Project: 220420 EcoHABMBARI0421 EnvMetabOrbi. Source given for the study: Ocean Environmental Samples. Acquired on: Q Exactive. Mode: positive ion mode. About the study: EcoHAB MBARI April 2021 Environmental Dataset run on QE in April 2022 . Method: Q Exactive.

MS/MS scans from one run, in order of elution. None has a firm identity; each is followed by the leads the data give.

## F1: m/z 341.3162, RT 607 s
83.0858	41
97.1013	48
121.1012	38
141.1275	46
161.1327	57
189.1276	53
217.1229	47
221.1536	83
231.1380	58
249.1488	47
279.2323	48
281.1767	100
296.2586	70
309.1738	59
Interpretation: Neutral losses: C2H7N to 296.2586. Fragments with one fitting formula: 141.1275 C9H17O+, 121.1012 C9H13+, 97.1013 C7H13+, 83.0858 C6H11+. Formula: undetermined. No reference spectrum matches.

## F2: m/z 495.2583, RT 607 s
92.0496	3
124.0216	3
166.0687	34	C9H12NS+
169.0888	5
183.0917	4
194.0840	13	C13H10N2+•
200.0533	2
211.1363	7
227.0640	100	C13H11N2S+
269.1111	61	C16H17N2S+
285.1263	5
286.1340	11	C19H16N3+
328.1815	12	C22H22N3+
495.2607	20	C31H35N4S+ (precursor)
Interpretation: Best ion formula, uncertain: C31H35N4S+.

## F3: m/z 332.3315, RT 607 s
91.0543	37	C7H7+
119.0855	2	C9H11+
149.0598	2
195.1172	2
223.1122	3
240.2688	22	C16H34N+ (loss of C7H8)
255.1382	5
258.1573	4
260.1367	3
283.1333	3
297.1844	1
300.1661	2
315.1962	2
332.3315	100	C23H42N+ (precursor)
Interpretation: Tentatively dodecyl-[(4-ethylphenyl)methyl]-dimethylazanium, CCCCCCCCCCCC[N+](C)(C)Cc1ccc(CC)cc1 or a related isomer (C23H42N, [M]+). Likely class: Benzene and substituted derivatives. This scan alone may not settle the call.
Chance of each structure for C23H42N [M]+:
67% dodecyl-[(4-ethylphenyl)methyl]-dimethylazanium, CCCCCCCCCCCC[N+](C)(C)Cc1ccc(CC)cc1
33% none of these

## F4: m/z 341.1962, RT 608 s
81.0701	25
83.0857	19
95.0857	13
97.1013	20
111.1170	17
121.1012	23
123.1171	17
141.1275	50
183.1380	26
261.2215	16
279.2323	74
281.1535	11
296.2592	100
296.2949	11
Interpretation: Ion formula C18H29O6+; adduct and structure open. Another ion of the same compound would help confirm this.

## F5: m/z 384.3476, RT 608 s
81.0702	3
95.0858	3
102.0915	27	C5H12NO+
120.1020	3
215.1433	3
243.1383	5
257.1537	3
271.1332	3
275.1652	5
283.2635	100	C18H35O2+
303.1589	5
309.2793	10	C20H37O2+ (loss of C3H9NO)
335.1879	6
384.3477	20	C23H46NO3+ (precursor)
Interpretation: Best ion formula, uncertain: C23H46NO3+.
Chance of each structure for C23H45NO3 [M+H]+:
10% 2-[2-hydroxyethyl(methyl)amino]ethyl (Z)-octadec-9-enoate, CCCCCCCCC=CCCCCCCCC(=O)OCCN(C)CCO
3% Serinolamide A, CCCCCCCCCCCCCC=CCCC(=O)N(C)C(CO)COC
87% none of these

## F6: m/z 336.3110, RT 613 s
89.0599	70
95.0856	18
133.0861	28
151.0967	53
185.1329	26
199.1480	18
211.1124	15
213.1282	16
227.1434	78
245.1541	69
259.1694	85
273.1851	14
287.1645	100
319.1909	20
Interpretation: Best ion formula, uncertain: C18H42NO4+. This scan alone may not settle the call. Some main peaks are unassigned, so the spectrum may be mixed.

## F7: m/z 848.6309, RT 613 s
87.0442	16	C4H7O2+
89.0600	48	C4H9O2+
99.0806	9	C6H11O+
101.0962	8	C6H13O+
105.0700	85	C8H9+
115.0753	36	C6H11O2+
117.0911	100	C6H13O2+
121.0650	12	C8H9O+
133.0860	26	C6H13O3+
147.0805	23	C10H11O+
175.1333	50	C9H19O3+
184.0737	14	C9H12O4+•
225.1287	26
233.1746	18	C12H25O4+
Interpretation: [M+NH4]+ of C42H86O15, probably CC(O)COC(C)COC(C)COC(C)COC(C)COC(C)COC(C)COC(C)COC(C)COC(C)COC(C)COC(C)COC(C)COC(C)CO. Likely class: Organooxygen compounds.
Chance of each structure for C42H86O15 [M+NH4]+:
73% CC(O)COC(C)COC(C)COC(C)COC(C)COC(C)COC(C)COC(C)COC(C)COC(C)COC(C)COC(C)COC(C)COC(C)CO
5% OCCCOCCCOCCCOCCCOCCCOCCCOCCCOCCCOCCCOCCCOCCCOCCCOCCCOCCCO
22% none of these

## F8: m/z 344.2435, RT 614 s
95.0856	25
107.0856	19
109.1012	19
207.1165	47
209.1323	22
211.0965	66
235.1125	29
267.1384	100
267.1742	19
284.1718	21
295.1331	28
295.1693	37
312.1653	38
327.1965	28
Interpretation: Best ion formula, uncertain: C18H34NO5+. Some main peaks are unassigned, so the spectrum may be mixed.

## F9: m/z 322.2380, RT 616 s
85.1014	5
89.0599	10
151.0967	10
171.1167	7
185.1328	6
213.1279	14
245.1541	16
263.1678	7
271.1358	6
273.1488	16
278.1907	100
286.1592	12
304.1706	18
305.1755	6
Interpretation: Likely formula C19H28O3 ([M+NH4]+, ion C19H32NO3+). Some main peaks are unassigned, so the spectrum may be mixed.

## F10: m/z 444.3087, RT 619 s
83.0857	18	C6H11+
98.9843	9	H4O4P+
101.0962	22	C6H13O+
124.9999	4
143.0106	13	C2H8O5P+
199.0732	100	C6H16O5P+
225.0891	3
243.0998	3
299.1622	80	C12H28O6P+
399.2513	45	C18H40O7P+ (loss of C2H7N)
Interpretation: Likely formula C20H43O7P ([M+NH4]+, ion C20H47NO7P+).
Chance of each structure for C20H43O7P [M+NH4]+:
10% CCCCCCOCCOP(=O)(OCCOCCCC)OCCOCCCC (in silico)
90% none of these

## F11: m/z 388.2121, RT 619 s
91.0544	9	C7H7+
95.0856	8	C7H11+
105.0336	26	C7H5O+
163.0756	100	C10H11O2+
237.1280	7	C17H17O+
251.1439	7	C18H19O+
279.1386	8	C19H19O2+
297.1489	8	C19H21O3+ (loss of C3H9NO2)
311.1646	20	C20H23O3+ (loss of C2H7NO2)
311.2004	7	C21H27O2+ (loss of CH3NO3)
339.1589	13	C21H23O4+ (loss of CH7NO)
339.1962	9
371.1841	8
371.2258	10
Interpretation: Likely formula C22H26O5 ([M+NH4]+, ion C22H30NO5+).

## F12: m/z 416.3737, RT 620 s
81.0701	3
88.0758	8	C4H10NO+
95.0855	4	C7H11+
109.1014	3
114.0915	12	C6H12NO+
132.1021	100	C6H14NO2+
150.1124	4
283.2639	3
311.2948	75	C20H39O2+
339.1591	3
339.1955	3
353.3258	3
367.1915	3
416.3738	79	C24H50NO4+ (precursor)
Interpretation: Tentatively CCCCCCCCCCCCCCCCCC(=O)OCCN(CCO)CCO or a related isomer (C24H49NO4, [M+H]+). Likely class: Fatty Acyls.
Chance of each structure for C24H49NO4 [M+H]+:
62% CCCCCCCCCCCCCCCCCC(=O)OCCN(CCO)CCO
38% none of these

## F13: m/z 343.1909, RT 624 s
95.0858	20	C7H11+
105.0336	80	C7H5O+
122.0965	23
129.0547	47	C6H9O3+
141.0907	19	C8H13O2+
163.0755	100	C10H11O2+
168.1022	42
196.0970	98
214.1077	61
241.1227	58	C16H17O2+
252.1596	20
283.1694	24	C19H23O2+ (loss of C2H4O2)
311.1645	76	C20H23O3+ (loss of CH4O)
343.1901	29	C21H27O4+ (precursor)
Interpretation: Likely formula C21H26O4 ([M+H]+, ion C21H27O4+).

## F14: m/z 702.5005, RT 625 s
81.0702	5	C6H9+
89.0598	17	C4H9O2+
95.0488	8	C6H7O+
109.0644	6	C7H9O+
123.0805	6	C8H11O+
133.0858	5	C6H13O3+
135.0800	6	C9H11O+
173.0966	5	C12H13O+
184.0733	22	C9H12O4+•
211.0752	5	C14H11O2+
227.2008	100	C14H27O2+
270.3159	6	C18H40N+
Interpretation: Tentatively CCCCCCCCCCCC(=O)OCCOCCOCCOCCOCCOCCOCCOCCOCCOCCOCCO or a related isomer (C34H68O13, [M+NH4]+). Likely class: Fatty Acyls.
Chance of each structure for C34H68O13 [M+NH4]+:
66% CCCCCCCCCCCC(=O)OCCOCCOCCOCCOCCOCCOCCOCCOCCOCCOCCO
34% none of these

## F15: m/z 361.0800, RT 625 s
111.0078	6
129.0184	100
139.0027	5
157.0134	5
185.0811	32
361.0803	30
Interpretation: Fragments with one fitting formula: 157.0134 C6H5O5+, 129.0184 C5H5O4+, 111.0078 C5H3O3+. Ranked ion formulas (unconfirmed): C14H18ClN2O7+ (score 0.33, explains 91%); C13H18N2O8P+ (score 0.33, explains 91%). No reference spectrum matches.

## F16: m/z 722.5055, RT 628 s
85.1014	18	C6H13+
87.0442	23	C4H7O2+
89.0599	100	C4H9O2+
121.0649	19	C8H9O+
131.0705	7	C6H11O3+
133.0860	59	C6H13O3+
147.0807	10	C10H11O+
149.0965	4	C10H13O+
165.0912	8	C10H13O2+
177.1129	11	C8H17O4+
184.0735	12	C9H12O4+•
247.2061	26	C17H27O+
291.2321	26	C19H31O2+
705.4795	4	C37H69O12+ (loss of NH3)
Interpretation: Tentatively CCCCCCCCCc1ccc(OCCOCCOCCOCCOCCOCCOCCOCCOCCOCCOCCO)cc1 or a related isomer (C37H68O12, [M+NH4]+). Likely class: Phenol ethers.
Chance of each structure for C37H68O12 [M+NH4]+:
34% CCCCCCCCCc1ccc(OCCOCCOCCOCCOCCOCCOCCOCCOCCOCCOCCO)cc1
9% CCCCCCC(C)(C)c1ccc(OCCOCCOCCOCCOCCOCCOCCOCCOCCOCCOCCO)cc1
4% CCC(C)CCC(CC)c1ccc(OCCOCCOCCOCCOCCOCCOCCOCCOCCOCCOCCO)cc1
53% none of these

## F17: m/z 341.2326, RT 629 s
83.0858	33	C6H11+
97.1013	26	C7H13+
111.1170	28	C8H15+
115.0391	55	C5H7O3+
137.0598	36	C8H9O2+
165.0548	25	C9H9O3+
179.1065	24	C11H15O2+
193.1225	70	C12H17O2+
221.1165	61
249.1853	26	C16H25O2+ (loss of C3H8O3)
253.1435	73	C14H21O4+ (loss of C5H12O)
281.2124	100	C17H29O3+ (loss of C2H4O2)
309.1484	20
309.2097	45
Interpretation: Likely formula C19H32O5 ([M+H]+, ion C19H33O5+).

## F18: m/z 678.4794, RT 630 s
85.1014	22	C6H13+
87.0442	26	C4H7O2+
89.0599	100	C4H9O2+
121.0650	21	C8H9O+
133.0861	67	C6H13O3+
135.0802	8	C9H11O+
147.0806	13	C10H11O+
149.0964	12	C10H13O+
165.0909	9	C10H13O2+
177.1123	17	C8H17O4+
184.0735	18	C9H12O4+•
247.2062	26	C17H27O+
291.2325	43	C19H31O2+
335.2574	7	C21H35O3+
Interpretation: Tentatively CCCCCCCCCc1ccc(OCCOCCOCCOCCOCCOCCOCCOCCOCCOCCO)cc1 or a related isomer (C35H64O11, [M+NH4]+).
Chance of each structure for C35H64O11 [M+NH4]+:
17% CCCCCCCCCc1ccc(OCCOCCOCCOCCOCCOCCOCCOCCOCCOCCO)cc1
14% CCCCCCC(C)(C)c1ccc(OCCOCCOCCOCCOCCOCCOCCOCCOCCOCCO)cc1
6% CC(C)CC(C)CC(C)c1ccc(OCCOCCOCCOCCOCCOCCOCCOCCOCCOCCO)cc1
63% none of these

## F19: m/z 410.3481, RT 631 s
85.1014	19	C6H13+
89.0598	100
133.0860	62
151.0967	6	C6H15O4+
177.1124	11
195.1225	8	C8H19O5+
239.1490	31	C10H23O6+
243.2316	6
283.1691	5
301.1817	10
329.1757	5
333.2065	5
361.2054	7
393.3212	34	C21H45O6+ (loss of NH3)
Interpretation: Tentatively 2-[2-[2-[2-(2-undecoxyethoxy)ethoxy]ethoxy]ethoxy]ethanol, CCCCCCCCCCCOCCOCCOCCOCCOCCO or a related isomer (C21H44O6, [M+NH4]+). Likely class: Organooxygen compounds.
Chance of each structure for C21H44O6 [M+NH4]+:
63% 2-[2-[2-[2-(2-undecoxyethoxy)ethoxy]ethoxy]ethoxy]ethanol, CCCCCCCCCCCOCCOCCOCCOCCOCCO
5% CC(C)CCCCCCCCOCCOCCOCCOCCOCCO
32% none of these

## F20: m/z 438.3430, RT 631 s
81.0700	12	C6H9+
89.0598	45	C4H9O2+
95.0856	15	C7H11+
107.0857	12	C8H11+
109.1010	12	C8H13+
119.0858	11	C9H11+
125.0962	13	C8H13O+
133.0862	22	C6H13O3+
195.1230	55	C8H19O5+
210.1853	20	C13H24NO+
211.1888	21
227.2005	100	C14H27O2+
357.2072	14
389.2329	14
Interpretation: Tentatively CCCCCCCCCCCC(=O)OCCOCCOCCOCCOCCO or a related isomer (C22H44O7, [M+NH4]+). This scan alone may not settle the call.
Chance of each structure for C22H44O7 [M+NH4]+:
31% CCCCCCCCCCCC(=O)OCCOCCOCCOCCOCCO
69% none of these

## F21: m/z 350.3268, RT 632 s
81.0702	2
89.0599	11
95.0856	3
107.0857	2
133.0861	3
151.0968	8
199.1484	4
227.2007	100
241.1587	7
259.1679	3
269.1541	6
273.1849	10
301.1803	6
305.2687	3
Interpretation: Best ion formula, uncertain: C19H44NO4+. This scan alone may not settle the call. Some main peaks are unassigned, so the spectrum may be mixed.

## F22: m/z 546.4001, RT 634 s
85.1013	25	C6H13+
89.0598	100
121.0649	45	C8H9O+
133.0861	76
147.0805	13	C10H11O+
149.0962	11	C10H13O+
165.0912	26	C10H13O2+
177.1126	23
209.1170	16	C12H17O3+
247.2060	28	C17H27O+
291.2324	43	C19H31O2+
335.2592	12
403.2332	19	C20H35O8+
529.3720	19
Interpretation: Tentatively CCCCCCCCCc1ccc(OCCOCCOCCOCCOCCOCCOCCO)cc1 or a related isomer (C29H52O8, [M+NH4]+). Likely class: Benzene and substituted derivatives.
Chance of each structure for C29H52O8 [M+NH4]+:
22% CCCCCCCCCc1ccc(OCCOCCOCCOCCOCCOCCOCCO)cc1
18% CCCCCCC(C)(C)c1ccc(OCCOCCOCCOCCOCCOCCOCCO)cc1
60% none of these

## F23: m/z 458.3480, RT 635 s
85.1014	21	C6H13+
89.0599	81
93.0700	10	C7H9+
121.0649	74	C8H9O+
133.0861	62
147.0807	10	C10H11O+
165.0913	51	C10H13O2+
177.1128	9
209.1176	21	C12H17O3+
227.1274	6	C12H19O4+
247.2059	18	C17H27O+
291.2323	19
315.1807	100	C16H27O6+
441.3214	27	C25H45O6+ (loss of NH3)
Interpretation: Tentatively CCCCCCCCCc1ccc(OCCOCCOCCOCCOCCO)cc1 or a related isomer (C25H44O6, [M+NH4]+). Likely class: Benzene and substituted derivatives.
Chance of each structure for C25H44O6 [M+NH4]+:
28% CCCCCCC(C)(C)c1ccc(OCCOCCOCCOCCOCCO)cc1
14% CCCCCCCCCc1ccc(OCCOCCOCCOCCOCCO)cc1
58% none of these

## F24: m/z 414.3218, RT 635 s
85.1014	20	C6H13+
89.0598	46
93.0700	9	C7H9+
121.0649	71	C8H9O+
133.0861	23
147.0806	6	C10H11O+
165.0912	46	C10H13O2+
177.1126	6
183.1018	5	C10H15O3+
209.1174	12	C12H17O3+
247.2058	6
271.1543	100	C14H23O5+
291.2318	5
397.2948	7	C23H41O5+ (loss of NH3)
Interpretation: Likely formula C23H40O5 ([M+NH4]+, ion C23H44NO5+).
Chance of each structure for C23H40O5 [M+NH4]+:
30% CCCCCCC(C)(C)c1ccc(OCCOCCOCCOCCO)cc1
70% none of these

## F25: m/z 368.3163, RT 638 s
81.0701	67	C6H9+
83.0857	26	C6H11+
93.0701	26	C7H9+
95.0857	64	C7H11+
109.1013	38	C8H13+
119.0857	26	C9H11+
121.1013	29	C9H13+
123.1170	26	C9H15+
141.1275	30	C9H17O+
175.1483	50	C13H19+
193.1589	34	C13H21O+
228.1963	29	C13H26NO2+
333.2792	98	C22H37O2+ (loss of H2O + NH3)
350.2121	100
Interpretation: Ion formula C22H42NO3+; adduct and structure open.

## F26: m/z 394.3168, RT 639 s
87.0442	22	C4H7O2+
89.0599	14	C4H9O2+
95.0857	14	C7H11+
103.0392	14	C4H7O3+
113.0962	70	C7H13O+
149.0234	13
163.0970	32	C7H15O4+
189.1636	17	C14H21+
209.1023	24	C8H17O6+
231.1741	16
249.1853	100
266.2117	22
281.2115	87	C17H29O3+
327.1962	14
Interpretation: Likely formula C20H40O6 ([M+NH4]+, ion C20H44NO6+). Likely class: Fatty Acyls. This scan alone may not settle the call.
Chance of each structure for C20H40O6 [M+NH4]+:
22% 2-[2-[2-(2-hydroxyethoxy)ethoxy]ethoxy]ethyl dodecanoate, CCCCCCCCCCCC(=O)OCCOCCOCCOCCO
78% none of these

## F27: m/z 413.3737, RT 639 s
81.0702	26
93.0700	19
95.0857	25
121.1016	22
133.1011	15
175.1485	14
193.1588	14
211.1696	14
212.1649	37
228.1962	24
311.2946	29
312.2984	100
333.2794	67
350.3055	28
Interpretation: Fragments with one fitting formula: 133.1011 C10H13+, 121.1016 C9H13+, 95.0857 C7H11+, 93.0700 C7H9+, 81.0702 C6H9+. Formula: undetermined. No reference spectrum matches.

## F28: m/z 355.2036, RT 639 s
85.1013	12	C6H13+
95.0856	4	C7H11+
121.1010	4	C9H13+
175.0157	100	C6H8O4P+
187.0155	4	C7H8O4P+
229.0628	72	C10H14O4P+
281.1553	4
281.1890	6
291.1949	5
295.1693	5
301.1543	5
323.1640	8
323.2006	7
355.2017	98	C19H32O4P+ (precursor)
Interpretation: Likely formula C19H31O4P ([M+H]+, ion C19H32O4P+). Likely class: Organic phosphoric acids and derivatives.

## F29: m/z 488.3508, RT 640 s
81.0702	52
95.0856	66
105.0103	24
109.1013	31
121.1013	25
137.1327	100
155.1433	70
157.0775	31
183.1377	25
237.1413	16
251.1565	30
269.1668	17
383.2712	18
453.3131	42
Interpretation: Neutral losses: H2O + NH3 to 453.3131. Fragments with one fitting formula: 155.1433 C10H19O+, 137.1327 C10H17+, 121.1013 C9H13+, 109.1013 C8H13+, 95.0856 C7H11+, 81.0702 C6H9+. Ranked ion formulas (unconfirmed): C27H51ClNO4+ (score 0.10, explains 100%). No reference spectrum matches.
